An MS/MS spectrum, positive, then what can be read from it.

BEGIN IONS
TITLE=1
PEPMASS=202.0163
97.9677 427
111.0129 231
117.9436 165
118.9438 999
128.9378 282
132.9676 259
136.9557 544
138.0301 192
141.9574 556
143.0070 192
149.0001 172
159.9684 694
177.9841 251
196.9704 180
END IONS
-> Losses from the precursor: C3H6 to 159.9684. By mass alone: 138.0301 C5H4N3O2+. Eluted at 44 s.

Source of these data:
Source: Homo sapiens
MS platform: maXis
Preparation in this study: Stool extracted with ethanol/methanol, injected in 50% MeOH, C18 reversed-phase UHPLC, Bruker maXis Impact, positive-mode LC-MS/MS.
Sample: clinical group: rotavirus vaccine responder; extract: ethanol extraction; material: stool; recent antibiotic use: <1 week
Dataset: CMI - UVA Fecal Metabolomics 10.11.2018
